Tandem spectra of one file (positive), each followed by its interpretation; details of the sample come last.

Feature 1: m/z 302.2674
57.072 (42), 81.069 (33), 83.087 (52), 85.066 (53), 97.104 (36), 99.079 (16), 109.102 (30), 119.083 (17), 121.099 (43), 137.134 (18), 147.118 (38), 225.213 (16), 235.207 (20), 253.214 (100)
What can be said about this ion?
Tentative composition C17H36NO3+. Another ion of the same compound would help confirm this. Estimated probability 0.84. tR 7.8 min.
Assigned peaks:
  57.072: C4H9+
  81.069: C6H9+
  83.087: C6H11+
  85.066: C5H9O+
  109.102: C8H13+
  137.134: C10H17+
  147.118: C11H15+
  235.207: C16H27O+ (loss of CH9NO2)

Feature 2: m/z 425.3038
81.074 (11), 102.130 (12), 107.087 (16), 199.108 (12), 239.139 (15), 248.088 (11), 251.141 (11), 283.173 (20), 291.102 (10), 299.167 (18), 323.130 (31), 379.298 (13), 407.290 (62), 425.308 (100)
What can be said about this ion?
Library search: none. No confident formula. Losses from the precursor: CH2O2 to 379.298. By mass alone: 107.087 C8H11+. tR 7.8 min.

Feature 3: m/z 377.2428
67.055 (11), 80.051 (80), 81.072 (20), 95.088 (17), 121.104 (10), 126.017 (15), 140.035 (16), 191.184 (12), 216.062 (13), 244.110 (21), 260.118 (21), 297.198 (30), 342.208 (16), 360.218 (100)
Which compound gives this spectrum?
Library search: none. Tentative formulas, best first: C21H33N2O4+ (score 0.79, explains 75%). Assuming C21H33N2O4+: assigned ions: 360.218 C21H30NO4+, 342.208 C21H28NO3+, 297.198 C19H25N2O+, 140.035 C6H6NO3+, 126.017 C5H4NO3+, 81.072 C6H9+, 80.051 C5H6N+, 67.055 C5H7+. Losses from the precursor: NH3 to 360.218, H2O + NH3 to 342.208. tR 7.7 min.

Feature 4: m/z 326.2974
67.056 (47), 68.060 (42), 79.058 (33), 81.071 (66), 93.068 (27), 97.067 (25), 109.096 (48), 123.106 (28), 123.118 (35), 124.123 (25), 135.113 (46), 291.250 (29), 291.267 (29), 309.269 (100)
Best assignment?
Tentative composition C20H38NO2+. The selected precursor is its M+2 isotope peak. tR 7.7 min.

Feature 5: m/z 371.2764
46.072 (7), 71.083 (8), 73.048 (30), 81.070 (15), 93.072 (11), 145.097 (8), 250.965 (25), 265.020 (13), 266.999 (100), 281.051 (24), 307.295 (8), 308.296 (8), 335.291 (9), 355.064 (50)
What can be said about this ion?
Reads as siloxane background ion. Estimated probability 0.95. tR 7.8 min.

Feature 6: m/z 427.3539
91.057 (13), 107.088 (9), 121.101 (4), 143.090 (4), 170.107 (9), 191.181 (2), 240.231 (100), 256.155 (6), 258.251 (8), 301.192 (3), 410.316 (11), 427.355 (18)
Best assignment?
Tentative composition C24H47N2O4+. A better scan would help confirm this. Estimated probability 0.76. tR 7.7 min.
Assigned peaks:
  240.231: C15H30NO+
  256.155: C13H22NO4+
  427.355: C24H47N2O4+ precursor

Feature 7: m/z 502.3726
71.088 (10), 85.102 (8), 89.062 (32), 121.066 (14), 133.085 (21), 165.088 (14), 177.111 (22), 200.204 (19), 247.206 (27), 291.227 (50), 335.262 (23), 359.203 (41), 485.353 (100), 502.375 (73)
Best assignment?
Likely formula C27H48O7 ([M+NH4]+, ion C27H52NO7+). Class: Benzene and substituted derivatives. Estimated probability 0.88. tR 7.7 min.
Possible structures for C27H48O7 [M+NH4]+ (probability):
  13% CCCCCCC(C)(C)c1ccc(OCCOCCOCCOCCOCCOCCO)cc1
  12% CCCCCCCCCc1ccc(OCCOCCOCCOCCOCCOCCO)cc1
  75% none of these
Assigned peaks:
  85.102: C6H13+
  121.066: C8H9O+
  200.204: C12H26NO+
  247.206: C17H27O+
  359.203: C18H31O7+
  485.353: C27H49O7+ (loss of NH3)
  502.375: C27H52NO7+ precursor

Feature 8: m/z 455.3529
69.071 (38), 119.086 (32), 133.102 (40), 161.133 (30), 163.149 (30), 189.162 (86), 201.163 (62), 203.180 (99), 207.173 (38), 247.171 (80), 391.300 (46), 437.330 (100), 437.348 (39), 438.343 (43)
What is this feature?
The ion is C30H47O3+. Class: Prenol lipids. Estimated probability 0.99. tR 7.7 min.
Assigned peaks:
  69.071: C5H9+
  119.086: C9H11+
  133.102: C10H13+
  161.133: C12H17+
  163.149: C12H19+
  201.163: C15H21+
  203.180: C15H23+
  207.173: C14H23O+
  247.171: C16H23O2+
  391.300: C28H39O+ (loss of C2H8O2)
  437.348: C30H45O2+ (loss of H2O)

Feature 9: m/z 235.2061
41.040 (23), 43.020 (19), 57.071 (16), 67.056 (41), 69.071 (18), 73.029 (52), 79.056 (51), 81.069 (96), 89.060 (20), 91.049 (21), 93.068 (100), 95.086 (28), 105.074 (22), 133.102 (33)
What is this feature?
Tentative composition C16H27O+. A better scan would help confirm this. tR 7.7 min.

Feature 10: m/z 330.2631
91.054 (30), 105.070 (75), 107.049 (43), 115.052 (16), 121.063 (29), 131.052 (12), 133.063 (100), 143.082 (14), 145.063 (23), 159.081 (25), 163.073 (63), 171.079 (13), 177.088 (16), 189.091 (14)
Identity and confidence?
Tentative composition C18H36NO4+. Estimated probability 0.77. tR 7.8 min.
Assigned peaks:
  91.054: C7H7+
  105.070: C8H9+
  107.049: C7H7O+
  133.063: C9H9O+
  145.063: C10H9O+
  159.081: C11H11O+

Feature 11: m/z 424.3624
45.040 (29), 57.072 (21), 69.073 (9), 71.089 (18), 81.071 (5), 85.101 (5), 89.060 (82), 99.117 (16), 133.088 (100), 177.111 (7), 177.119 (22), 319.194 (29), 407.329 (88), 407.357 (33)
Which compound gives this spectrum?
[M+NH4]+ of C22H46O6; probably Laureth-5, CCCCCCCCCCCCOCCOCCOCCOCCOCCO or a near isomer. tR 7.7 min.

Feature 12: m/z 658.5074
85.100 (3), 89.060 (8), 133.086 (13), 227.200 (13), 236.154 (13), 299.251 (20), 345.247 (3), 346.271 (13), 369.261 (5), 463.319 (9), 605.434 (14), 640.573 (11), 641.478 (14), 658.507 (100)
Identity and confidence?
Tentative composition C33H72NO11+. A better scan would help confirm this. Estimated probability 0.72. tR 7.8 min.
Possible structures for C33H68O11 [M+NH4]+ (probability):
  10% C13-Alcohol-10-ethoxylate, CCCCCCCCCCCCCOCCOCCOCCOCCOCCOCCOCCOCCOCCOCCO
  90% none of these
Assigned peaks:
  85.100: C6H13+
  89.060: C4H9O2+
  133.086: C6H13O3+
  227.200: C14H27O2+
  641.478: C33H69O11+ (loss of NH3)
  658.507: C33H72NO11+ precursor

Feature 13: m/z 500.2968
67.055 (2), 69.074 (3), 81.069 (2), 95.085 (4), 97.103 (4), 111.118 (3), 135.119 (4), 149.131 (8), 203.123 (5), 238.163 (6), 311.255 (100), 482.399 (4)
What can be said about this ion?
Tentative composition C22H47NO9P+. Another ion of the same compound would help confirm this. Estimated probability 0.83. tR 7.7 min.
Assigned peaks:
  95.085: C7H11+
  238.163: C10H24NO5+
  311.255: C19H35O3+

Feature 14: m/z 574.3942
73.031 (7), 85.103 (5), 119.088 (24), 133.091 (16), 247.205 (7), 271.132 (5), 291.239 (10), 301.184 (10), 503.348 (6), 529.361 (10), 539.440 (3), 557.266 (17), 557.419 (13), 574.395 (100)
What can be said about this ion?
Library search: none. No confident formula. By mass alone: 85.103 C6H13+. tR 7.8 min.

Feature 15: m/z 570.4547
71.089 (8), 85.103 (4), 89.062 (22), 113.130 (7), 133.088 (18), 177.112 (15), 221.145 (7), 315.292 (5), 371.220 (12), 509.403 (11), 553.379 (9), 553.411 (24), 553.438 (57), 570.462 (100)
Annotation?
Likely formula C29H60O9 ([M+NH4]+, ion C29H64NO9+). Class: Organooxygen compounds. A better scan would help confirm this. Estimated probability 0.93. tR 7.8 min.
Possible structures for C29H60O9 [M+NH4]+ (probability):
  26% CCCCCCCCCCCCCOCCOCCOCCOCCOCCOCCOCCOCCO
  6% CC(C)CCCCCCCCCCOCCOCCOCCOCCOCCOCCOCCOCCO
  68% none of these
Assigned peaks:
  85.103: C6H13+
  133.088: C6H13O3+
  177.112: C8H17O4+
  509.403: C27H57O8+ (loss of C2H7NO)
  553.438: C29H61O9+ (loss of NH3)
  570.462: C29H64NO9+ precursor

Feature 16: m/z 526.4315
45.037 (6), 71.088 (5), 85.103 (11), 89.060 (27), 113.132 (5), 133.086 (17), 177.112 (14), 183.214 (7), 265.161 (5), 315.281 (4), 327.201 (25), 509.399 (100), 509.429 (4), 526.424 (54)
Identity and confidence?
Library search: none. No confident formula. By mass alone: 89.060 C4H9O2+, 85.103 C6H13+, 71.088 C5H11+. Commonly read as 89.060 (polyethylene glycol unit), though other structures fit. tR 7.9 min.

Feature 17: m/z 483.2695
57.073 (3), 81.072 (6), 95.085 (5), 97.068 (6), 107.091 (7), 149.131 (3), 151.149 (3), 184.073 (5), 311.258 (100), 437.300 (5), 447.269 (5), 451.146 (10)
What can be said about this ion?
Likely formula C22H43O9P ([M+H]+, ion C22H44O9P+). Class: Glycerophospholipids. Estimated probability 0.82. tR 7.7 min.
Assigned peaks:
  95.085: C7H11+
  311.258: C19H35O3+

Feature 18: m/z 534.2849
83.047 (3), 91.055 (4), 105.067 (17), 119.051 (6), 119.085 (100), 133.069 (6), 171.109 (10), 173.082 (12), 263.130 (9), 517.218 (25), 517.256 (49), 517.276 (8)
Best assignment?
Tentative composition C32H40NO6+. Another ion of the same compound would help confirm this. Estimated probability 0.71. tR 7.8 min.
Assigned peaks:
  119.051: C8H7O+
  119.085: C9H11+
  173.082: C8H13O4+
  263.130: C15H19O4+
  517.256: C32H37O6+ (loss of NH3)

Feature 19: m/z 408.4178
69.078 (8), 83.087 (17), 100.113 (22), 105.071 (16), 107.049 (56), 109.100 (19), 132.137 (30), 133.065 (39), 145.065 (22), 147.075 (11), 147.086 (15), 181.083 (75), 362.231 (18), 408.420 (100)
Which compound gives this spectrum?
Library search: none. No confident formula. By mass alone: 147.075 C5H11N2O3+, 132.137 C7H18NO+, 100.113 C6H14N+, 83.087 C6H11+. tR 7.8 min.

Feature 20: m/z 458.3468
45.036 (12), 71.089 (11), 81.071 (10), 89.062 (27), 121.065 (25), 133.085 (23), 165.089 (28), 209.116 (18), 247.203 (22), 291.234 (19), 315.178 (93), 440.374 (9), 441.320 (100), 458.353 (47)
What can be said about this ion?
Tentatively CCCCCCC(C)(C)c1ccc(OCCOCCOCCOCCOCCO)cc1 or a related isomer (C25H44O6, [M+NH4]+). Class: Benzene and substituted derivatives. Estimated probability 0.52. tR 7.7 min.
Possible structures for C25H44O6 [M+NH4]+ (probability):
  40% CCCCCCC(C)(C)c1ccc(OCCOCCOCCOCCOCCO)cc1
  6% CCCCCCCCCc1ccc(OCCOCCOCCOCCOCCO)cc1
  4% CCC(C)CCC(CC)c1ccc(OCCOCCOCCOCCOCCO)cc1
  4% CCCCCC(C)(CC)c1ccc(OCCOCCOCCOCCOCCO)cc1
  46% none of these
Assigned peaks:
  81.071: C6H9+
  121.065: C8H9O+
  209.116: C12H17O3+
  315.178: C16H27O6+
  441.320: C25H45O6+ (loss of NH3)
  458.353: C25H48NO6+ precursor

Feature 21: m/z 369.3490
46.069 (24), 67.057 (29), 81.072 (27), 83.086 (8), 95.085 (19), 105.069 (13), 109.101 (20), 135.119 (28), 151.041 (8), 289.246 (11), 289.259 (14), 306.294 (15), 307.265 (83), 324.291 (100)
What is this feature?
The ion is C22H45N2O2+. A better scan would help confirm this. Much of the strong signal is not assigned to this ion. tR 7.7 min.

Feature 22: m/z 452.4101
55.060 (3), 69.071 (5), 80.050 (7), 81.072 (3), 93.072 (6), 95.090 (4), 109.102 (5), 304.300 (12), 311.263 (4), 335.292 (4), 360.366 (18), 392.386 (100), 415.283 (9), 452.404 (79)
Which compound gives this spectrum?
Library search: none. Tentative formulas, best first: C28H54NO3+ (score 0.75, explains 74%). Top candidate: [M+H]+ of C28H53NO3. Assuming C28H54NO3+: assigned ions: 392.386 C26H50NO+, 360.366 C25H46N+, 304.300 C21H38N+, 109.102 C8H13+, 93.072 C7H9+, 80.050 C5H6N+, 69.071 C5H9+. tR 7.7 min.

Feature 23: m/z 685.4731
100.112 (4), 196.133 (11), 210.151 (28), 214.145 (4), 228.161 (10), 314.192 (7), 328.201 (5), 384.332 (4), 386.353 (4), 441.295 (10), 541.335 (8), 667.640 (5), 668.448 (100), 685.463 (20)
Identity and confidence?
Tentatively CCC(C)C1C(=O)OC(C(C)C)C(=O)N(C)C(CC(C)C)C(=O)OC(C(C)C)C(=O)N(C)C(C(C)C)C(=O)OC(C(C)C)C(=O)N1C or a related isomer (C35H61N3O9, [M+NH4]+). Class: Peptidomimetics. Estimated probability 0.52. tR 7.8 min.
Possible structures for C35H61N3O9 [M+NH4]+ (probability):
  7% Enniatin A1, CCC(C)C1C(=O)OC(C(C)C)C(=O)N(C)C(C(C)CC)C(=O)OC(C(C)C)C(=O)N(C)C(C(C)C)C(=O)OC(C(C)C)C(=O)N1C
  7% CCC(C)C1C(=O)OC(C(C)C)C(=O)N(C)C(CC(C)C)C(=O)OC(C(C)C)C(=O)N(C)C(C(C)C)C(=O)OC(C(C)C)C(=O)N1C
  5% CCC(C)C1OC(=O)C(C(C)C)N(C)C(=O)C(C(C)C)OC(=O)C(CC(C)C)N(C)C(=O)C(C(C)C)OC(=O)C(C(C)C)N(C)C1=O
  5% CCC(C)C1OC(=O)C(C(C)C)N(C)C(=O)C(C(C)C)OC(=O)C(C(C)C)N(C)C(=O)C(C(C)C)OC(=O)C(CC(C)C)N(C)C1=O
  76% none of these
Assigned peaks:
  100.112: C6H14N+
  196.133: C11H18NO2+
  210.151: C12H20NO2+
  214.145: C11H20NO3+
  228.161: C12H22NO3+
  541.335: C29H49O9+
  668.448: C35H62N3O9+ (loss of NH3)

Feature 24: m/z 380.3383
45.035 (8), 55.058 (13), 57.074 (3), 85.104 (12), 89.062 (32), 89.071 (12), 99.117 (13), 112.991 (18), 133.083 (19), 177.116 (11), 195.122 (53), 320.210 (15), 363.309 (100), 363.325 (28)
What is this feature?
[M+NH4]+ of C20H42O5; probably 3,6,9,12-Tetraoxatetracosan-1-ol, CCCCCCCCCCCCOCCOCCOCCOCCO or a near isomer. Class: Organooxygen compounds. Estimated probability 0.74. tR 7.7 min.
Possible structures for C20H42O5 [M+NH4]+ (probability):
  74% 3,6,9,12-Tetraoxatetracosan-1-ol, CCCCCCCCCCCCOCCOCCOCCOCCO
  4% 2-[2-[2-[2-(3-methylundecoxy)ethoxy]ethoxy]ethoxy]ethanol, CCCCCCCCC(C)CCOCCOCCOCCOCCO
  22% none of these
Assigned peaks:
  45.035: C2H5O+
  99.117: C7H15+
  195.122: C8H19O5+
  363.309: C20H43O5+ (loss of NH3)

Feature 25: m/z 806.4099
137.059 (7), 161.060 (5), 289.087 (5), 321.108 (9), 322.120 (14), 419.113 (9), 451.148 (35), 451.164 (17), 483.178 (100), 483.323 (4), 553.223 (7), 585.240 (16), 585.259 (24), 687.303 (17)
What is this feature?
Tentative composition C45H60NO12+. Estimated probability 0.53. tR 7.7 min.
Assigned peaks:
  137.059: C8H9O2+
  161.060: C10H9O2+
  289.087: C19H13O3+
  419.113: C24H19O7+
  451.164: C22H27O10+
  483.178: C30H27O6+
  553.223: C27H37O12+
  585.240: C31H37O11+

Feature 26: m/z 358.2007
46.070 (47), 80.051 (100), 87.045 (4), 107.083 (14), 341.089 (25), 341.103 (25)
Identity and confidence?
Tentative composition C21H28NO4+. Much of the strong signal is not assigned to this ion. tR 7.8 min.

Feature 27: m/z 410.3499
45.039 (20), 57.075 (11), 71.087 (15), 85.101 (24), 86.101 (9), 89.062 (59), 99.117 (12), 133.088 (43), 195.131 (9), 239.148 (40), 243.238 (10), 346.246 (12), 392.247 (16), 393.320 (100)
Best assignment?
Likely formula C21H44O6 ([M+NH4]+, ion C21H48NO6+). Class: Organooxygen compounds. A better scan would help confirm this. Estimated probability 0.92. tR 7.7 min.
Possible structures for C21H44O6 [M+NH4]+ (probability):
  42% 2-[2-[2-[2-(2-undecoxyethoxy)ethoxy]ethoxy]ethoxy]ethanol, CCCCCCCCCCCOCCOCCOCCOCCOCCO
  3% CCCCCCCC(C)CCOCCOCCOCCOCCOCCO
  3% CC(C)CCCCCCCCOCCOCCOCCOCCOCCO
  52% none of these
Assigned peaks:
  71.087: C5H11+
  85.101: C6H13+
  99.117: C7H15+
  239.148: C10H23O6+
  393.320: C21H45O6+ (loss of NH3)

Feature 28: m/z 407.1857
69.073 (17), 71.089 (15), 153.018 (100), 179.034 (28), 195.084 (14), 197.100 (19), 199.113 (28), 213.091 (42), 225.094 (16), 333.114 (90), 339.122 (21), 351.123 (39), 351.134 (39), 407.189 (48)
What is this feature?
Likely formula C25H26O5 ([M+H]+, ion C25H27O5+). Class: Flavonoids. Estimated probability 0.88. tR 7.7 min.
Possible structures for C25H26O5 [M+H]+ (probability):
  46% Sigmoidin E, CC(C)=CCc1cc(C2CC(=O)c3c(O)cc(O)cc3O2)cc2c1OC(C)(C)C=C2
  54% none of these
Assigned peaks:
  153.018: C7H5O4+
  179.034: C9H7O4+
  199.113: C14H15O+
  213.091: C14H13O2+
  225.094: C15H13O2+
  333.114: C21H17O4+ (loss of C4H10O)
  339.122: C20H19O5+ (loss of C5H8)
  351.123: C21H19O5+ (loss of C4H8)
  407.189: C25H27O5+ precursor

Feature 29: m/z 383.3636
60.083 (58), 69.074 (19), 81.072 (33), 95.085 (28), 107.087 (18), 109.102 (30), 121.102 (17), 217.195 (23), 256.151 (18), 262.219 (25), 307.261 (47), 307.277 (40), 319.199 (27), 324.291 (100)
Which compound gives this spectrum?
Tentative composition C23H47N2O2+. Another ion of the same compound would help confirm this. tR 7.7 min.

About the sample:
Acquired on: TripleTOF 5600
Study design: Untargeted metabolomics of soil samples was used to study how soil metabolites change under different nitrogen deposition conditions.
Method: positive mode, TripleTOF 5600
Run type: pooled QC
Dataset: Nitrogen deposition soil samples
